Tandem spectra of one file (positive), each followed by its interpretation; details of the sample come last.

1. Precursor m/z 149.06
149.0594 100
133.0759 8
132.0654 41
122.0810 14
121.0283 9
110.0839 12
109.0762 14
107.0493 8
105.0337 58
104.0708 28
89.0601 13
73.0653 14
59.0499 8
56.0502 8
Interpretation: By mass alone: 121.0283 C7H5O2+, 107.0493 C7H7O+, 73.0653 C4H9O+. No confident formula. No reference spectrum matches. Retention time: 16.4 min.

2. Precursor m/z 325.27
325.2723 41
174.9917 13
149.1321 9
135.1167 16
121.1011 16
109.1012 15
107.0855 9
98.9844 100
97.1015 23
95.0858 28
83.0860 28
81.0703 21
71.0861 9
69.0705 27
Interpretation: By mass alone: 121.1011 C9H13+, 109.1012 C8H13+, 107.0855 C8H11+, 97.1015 C7H13+, 95.0858 C7H11+, 83.0860 C6H11+, 81.0703 C6H9+, 71.0861 C5H11+, 69.0705 C5H9+. No confident formula. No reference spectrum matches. Retention time: 16.5 min.

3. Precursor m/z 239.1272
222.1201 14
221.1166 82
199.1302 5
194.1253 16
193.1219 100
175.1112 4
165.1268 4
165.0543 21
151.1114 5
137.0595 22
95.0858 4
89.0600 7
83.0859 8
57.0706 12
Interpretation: By mass alone: 89.0600 C4H9O2+, 83.0859 C6H11+. No confident formula. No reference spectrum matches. Retention time: 16.5 min.

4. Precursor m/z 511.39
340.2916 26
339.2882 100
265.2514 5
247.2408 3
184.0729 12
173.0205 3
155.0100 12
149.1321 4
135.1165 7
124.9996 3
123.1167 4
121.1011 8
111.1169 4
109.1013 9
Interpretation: By mass alone: 121.1011 C9H13+, 109.1013 C8H13+. No confident formula. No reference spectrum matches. Retention time: 16.6 min.

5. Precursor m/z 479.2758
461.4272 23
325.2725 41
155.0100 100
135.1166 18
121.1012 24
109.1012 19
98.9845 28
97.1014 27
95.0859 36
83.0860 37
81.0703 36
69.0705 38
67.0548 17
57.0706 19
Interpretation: By mass alone: 121.1012 C9H13+, 109.1012 C8H13+, 97.1014 C7H13+, 95.0859 C7H11+, 83.0860 C6H11+, 81.0703 C6H9+, 69.0705 C5H9+, 67.0548 C5H7+. No confident formula. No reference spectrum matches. Retention time: 16.6 min.

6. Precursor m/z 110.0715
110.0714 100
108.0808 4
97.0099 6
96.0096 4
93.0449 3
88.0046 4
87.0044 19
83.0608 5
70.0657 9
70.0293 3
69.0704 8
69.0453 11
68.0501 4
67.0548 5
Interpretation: By mass alone: 93.0449 C5H5N2+, 83.0608 C4H7N2+, 69.0704 C5H9+, 69.0453 C3H5N2+, 68.0501 C4H6N+, 67.0548 C5H7+. No confident formula. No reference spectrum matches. Retention time: 16.7 min.

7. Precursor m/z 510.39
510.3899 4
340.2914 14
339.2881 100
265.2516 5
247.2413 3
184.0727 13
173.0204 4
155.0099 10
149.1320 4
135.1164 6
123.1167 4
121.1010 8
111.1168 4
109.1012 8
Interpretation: By mass alone: 121.1010 C9H13+, 109.1012 C8H13+. No confident formula. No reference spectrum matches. Retention time: 16.7 min.

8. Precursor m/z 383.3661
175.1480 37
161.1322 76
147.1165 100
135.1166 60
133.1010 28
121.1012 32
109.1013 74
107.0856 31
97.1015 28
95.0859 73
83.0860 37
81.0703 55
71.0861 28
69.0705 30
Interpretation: By mass alone: 121.1012 C9H13+, 109.1013 C8H13+, 107.0856 C8H11+, 97.1015 C7H13+, 95.0859 C7H11+, 83.0860 C6H11+, 81.0703 C6H9+, 71.0861 C5H11+, 69.0705 C5H9+. No confident formula. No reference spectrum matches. Retention time: 16.7 min.

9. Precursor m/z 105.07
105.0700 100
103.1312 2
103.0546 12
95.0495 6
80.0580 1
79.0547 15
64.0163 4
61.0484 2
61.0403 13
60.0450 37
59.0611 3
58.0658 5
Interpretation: By mass alone: 103.0546 C8H7+, 79.0547 C6H7+. No confident formula. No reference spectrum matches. Retention time: 16.7 min.

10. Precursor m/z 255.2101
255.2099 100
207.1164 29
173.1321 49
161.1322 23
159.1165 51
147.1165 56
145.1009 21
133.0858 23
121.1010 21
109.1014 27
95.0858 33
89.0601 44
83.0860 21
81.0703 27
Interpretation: By mass alone: 121.1010 C9H13+, 109.1014 C8H13+, 95.0858 C7H11+, 83.0860 C6H11+, 81.0703 C6H9+. No confident formula. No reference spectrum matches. Retention time: 16.8 min.

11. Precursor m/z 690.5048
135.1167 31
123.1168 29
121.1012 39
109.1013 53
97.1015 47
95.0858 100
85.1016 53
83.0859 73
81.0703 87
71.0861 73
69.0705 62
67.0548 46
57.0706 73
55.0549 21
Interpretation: By mass alone: 135.1167 C10H15+, 123.1168 C9H15+, 121.1012 C9H13+, 109.1013 C8H13+, 97.1015 C7H13+, 95.0858 C7H11+, 85.1016 C6H13+, 83.0859 C6H11+, 81.0703 C6H9+, 71.0861 C5H11+, 69.0705 C5H9+, 67.0548 C5H7+. No confident formula. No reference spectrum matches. Retention time: 16.9 min.

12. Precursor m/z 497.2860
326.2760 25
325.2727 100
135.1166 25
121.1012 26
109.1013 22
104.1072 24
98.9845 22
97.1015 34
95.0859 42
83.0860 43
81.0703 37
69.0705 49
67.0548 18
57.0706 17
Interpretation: By mass alone: 121.1012 C9H13+, 109.1013 C8H13+, 104.1072 C5H14NO+, 97.1015 C7H13+, 95.0859 C7H11+, 83.0860 C6H11+, 81.0703 C6H9+, 69.0705 C5H9+, 67.0548 C5H7+. No confident formula. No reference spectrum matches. Retention time: 16.9 min.

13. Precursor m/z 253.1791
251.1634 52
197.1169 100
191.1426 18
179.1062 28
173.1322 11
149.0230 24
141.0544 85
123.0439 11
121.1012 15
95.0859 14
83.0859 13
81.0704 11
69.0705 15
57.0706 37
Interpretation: By mass alone: 123.0439 C7H7O2+, 121.1012 C9H13+, 95.0859 C7H11+, 83.0859 C6H11+, 81.0704 C6H9+, 69.0705 C5H9+. No confident formula. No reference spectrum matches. Retention time: 16.9 min.

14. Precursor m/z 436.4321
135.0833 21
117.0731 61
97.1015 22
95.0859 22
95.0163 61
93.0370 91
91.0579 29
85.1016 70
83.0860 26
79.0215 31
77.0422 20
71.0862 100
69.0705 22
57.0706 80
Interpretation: By mass alone: 97.1015 C7H13+, 95.0859 C7H11+, 85.1016 C6H13+, 83.0860 C6H11+, 71.0862 C5H11+, 69.0705 C5H9+. No confident formula. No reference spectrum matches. Retention time: 16.9 min.

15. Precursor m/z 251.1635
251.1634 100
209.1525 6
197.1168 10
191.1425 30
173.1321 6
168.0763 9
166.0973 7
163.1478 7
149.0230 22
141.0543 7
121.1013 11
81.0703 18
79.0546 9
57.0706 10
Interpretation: By mass alone: 121.1013 C9H13+, 81.0703 C6H9+, 79.0546 C6H7+, 57.0706 C4H9+. No confident formula. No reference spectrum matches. Retention time: 16.9 min.

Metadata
Organism or sample type: Nostoc punctiforme
Instrument: Q Exactive
Preparation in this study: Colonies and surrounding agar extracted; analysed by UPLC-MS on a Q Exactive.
Extract: colony and surrounding agar
Medium: BG11 agar (with nitrogen)
Genotype: pks2 knockout
Strain: ATCC 29133 (PCC 73102)
Study: Nostoc punctiforme ATCC 29133
